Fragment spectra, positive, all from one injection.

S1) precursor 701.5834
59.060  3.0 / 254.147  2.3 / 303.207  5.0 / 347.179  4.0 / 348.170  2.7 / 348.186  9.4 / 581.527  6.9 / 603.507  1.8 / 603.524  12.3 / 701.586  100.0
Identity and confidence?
Best ion formula, uncertain: C43H77N2O5+. This ion alone may not settle the call. Estimated probability 0.87. Eluted at 459 s.
Fragment ions: 59.060: C2H7N2+; 303.207: C18H27N2O2+; 603.507: C37H67N2O4+; 603.524: C41H67N2O+; 701.586: C43H77N2O5+ precursor

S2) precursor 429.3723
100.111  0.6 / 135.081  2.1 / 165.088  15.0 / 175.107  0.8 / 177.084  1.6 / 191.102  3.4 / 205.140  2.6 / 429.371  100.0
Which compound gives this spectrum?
Best ion formula, uncertain: C29H49O2+. Eluted at 460 s.

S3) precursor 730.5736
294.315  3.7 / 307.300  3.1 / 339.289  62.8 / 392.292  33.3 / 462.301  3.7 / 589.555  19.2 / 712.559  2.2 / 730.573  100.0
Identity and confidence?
A weak lead: PE O-36:2, C41H80NO7P, [M+H]+. Estimated probability 0.55. Eluted at 461 s.
Fragment ions: 294.315: C20H40N+; 307.300: C21H39O+; 339.289: C21H39O3+; 392.292: C20H43NO4P+; 462.301: C23H45NO6P+; 589.555: C39H73O3+; 730.573: C41H81NO7P+ precursor

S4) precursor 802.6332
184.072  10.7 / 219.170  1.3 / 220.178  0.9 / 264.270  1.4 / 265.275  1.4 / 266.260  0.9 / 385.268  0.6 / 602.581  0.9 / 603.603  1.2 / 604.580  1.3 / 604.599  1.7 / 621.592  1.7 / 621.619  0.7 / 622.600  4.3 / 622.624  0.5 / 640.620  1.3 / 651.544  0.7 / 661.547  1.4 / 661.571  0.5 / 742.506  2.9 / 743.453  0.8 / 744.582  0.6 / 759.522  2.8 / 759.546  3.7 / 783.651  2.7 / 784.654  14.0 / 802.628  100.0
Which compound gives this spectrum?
Best ion formula, uncertain: C45H89NO8P+. A better scan would help confirm this. Eluted at 462 s.

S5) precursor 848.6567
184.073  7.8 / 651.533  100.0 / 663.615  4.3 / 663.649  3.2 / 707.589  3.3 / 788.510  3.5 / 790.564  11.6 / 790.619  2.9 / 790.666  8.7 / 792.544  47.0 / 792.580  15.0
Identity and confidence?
Probably HexCer 42:2;O3, C48H91NO9, as [M+Na]+. This ion alone may not settle the call. Estimated probability 0.73. Eluted at 464 s.

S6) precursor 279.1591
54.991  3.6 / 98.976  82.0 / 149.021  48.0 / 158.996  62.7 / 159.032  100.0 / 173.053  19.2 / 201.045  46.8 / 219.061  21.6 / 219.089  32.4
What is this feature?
Reads as calcium adduct ion (CaC10H27N2O4+). Estimated probability 0.73. Eluted at 465 s.

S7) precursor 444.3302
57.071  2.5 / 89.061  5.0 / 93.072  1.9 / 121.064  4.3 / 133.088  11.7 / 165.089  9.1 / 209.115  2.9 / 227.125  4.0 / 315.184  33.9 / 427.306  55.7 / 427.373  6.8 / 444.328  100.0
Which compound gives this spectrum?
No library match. No formula scored well. Losses from the precursor: NH3 to 427.306. Small ions: 89.061 C4H9O2+. Eluted at 466 s.

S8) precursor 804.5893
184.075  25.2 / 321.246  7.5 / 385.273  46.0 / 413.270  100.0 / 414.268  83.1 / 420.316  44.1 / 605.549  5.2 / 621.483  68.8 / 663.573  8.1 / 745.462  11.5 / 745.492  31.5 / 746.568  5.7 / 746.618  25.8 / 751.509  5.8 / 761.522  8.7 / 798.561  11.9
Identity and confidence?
Best ion formula, uncertain: C47H83NO7P+. A better scan would help confirm this. Estimated probability 0.72. Eluted at 467 s.
Fragment ions: 184.075: C5H15NO4P+; 413.270: C26H37O4+; 605.549: C39H73O4+; 621.483: C34H70O7P+; 663.573: C45H75O3+

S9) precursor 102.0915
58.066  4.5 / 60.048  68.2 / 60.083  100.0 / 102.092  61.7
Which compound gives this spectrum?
Best ion formula, uncertain: C5H12NO+. Eluted at 467 s.

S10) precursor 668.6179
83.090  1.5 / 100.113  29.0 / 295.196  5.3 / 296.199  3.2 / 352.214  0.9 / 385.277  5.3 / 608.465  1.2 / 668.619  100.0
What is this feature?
Best ion formula, uncertain: C41H82NO5+. Estimated probability 0.63. Eluted at 470 s.
Fragment ions: 100.113: C6H14N+; 296.199: C17H28O4+•; 668.619: C41H82NO5+ precursor
Ranked candidates for C41H81NO5 [M+H]+: CCCCCCCCCCCCCCCC(=O)OCC(COCCN(CC)CC)OC(=O)CCCCCCCCCCCCCCC (in silico): 0.14; none of these: 0.86

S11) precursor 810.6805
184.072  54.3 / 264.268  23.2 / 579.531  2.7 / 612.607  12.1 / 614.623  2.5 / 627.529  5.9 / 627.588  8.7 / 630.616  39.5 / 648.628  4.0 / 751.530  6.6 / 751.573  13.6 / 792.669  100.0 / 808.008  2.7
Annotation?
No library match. No formula scored well. Losses from the precursor: H2O to 792.669, C6H12O6 to 630.616. Eluted at 472 s.

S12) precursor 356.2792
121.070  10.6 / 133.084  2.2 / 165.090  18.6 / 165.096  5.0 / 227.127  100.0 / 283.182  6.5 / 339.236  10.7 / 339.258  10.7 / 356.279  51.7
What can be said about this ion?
[M+NH4]+ of C20H34O4; best candidate, uncertain: CC(C)(C)CC(C)(C)c1ccc(OCCOCCOCCO)cc1. A better scan would help confirm this. Estimated probability 0.66. Eluted at 472 s.
Fragment ions: 227.127: C12H19O4+; 356.279: C20H38NO4+ precursor
Ranked candidates for C20H34O4 [M+NH4]+: CC(C)(C)CC(C)(C)c1ccc(OCCOCCOCCO)cc1: 0.66; none of these: 0.34

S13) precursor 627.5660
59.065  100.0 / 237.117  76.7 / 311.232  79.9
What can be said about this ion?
Best ion formula, uncertain: C37H75N2O5+. This ion alone may not settle the call. Eluted at 473 s.

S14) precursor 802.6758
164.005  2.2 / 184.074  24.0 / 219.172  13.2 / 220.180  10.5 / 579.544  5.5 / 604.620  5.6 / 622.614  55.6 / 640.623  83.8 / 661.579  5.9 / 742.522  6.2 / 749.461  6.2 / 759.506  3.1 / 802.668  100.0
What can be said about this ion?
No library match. No formula scored well. Losses from the precursor: C6H10O5 to 640.623, C6H12O6 to 622.614. Eluted at 474 s.

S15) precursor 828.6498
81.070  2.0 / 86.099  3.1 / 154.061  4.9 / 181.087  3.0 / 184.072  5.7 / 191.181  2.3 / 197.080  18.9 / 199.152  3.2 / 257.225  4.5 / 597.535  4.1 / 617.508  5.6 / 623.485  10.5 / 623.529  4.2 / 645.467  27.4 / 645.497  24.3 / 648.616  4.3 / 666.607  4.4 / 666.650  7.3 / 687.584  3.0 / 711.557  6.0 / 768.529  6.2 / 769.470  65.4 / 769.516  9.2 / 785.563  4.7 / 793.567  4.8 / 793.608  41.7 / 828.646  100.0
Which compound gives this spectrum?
Best ion formula, uncertain: C47H91NO8P+. A better scan would help confirm this. Eluted at 474 s.

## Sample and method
Sample origin: Rattus norvegicus
Treatment: 10 minutes exercise
Method: positive mode
Material: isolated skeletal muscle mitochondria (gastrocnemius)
Strain: high capacity runner (HCR)
Project: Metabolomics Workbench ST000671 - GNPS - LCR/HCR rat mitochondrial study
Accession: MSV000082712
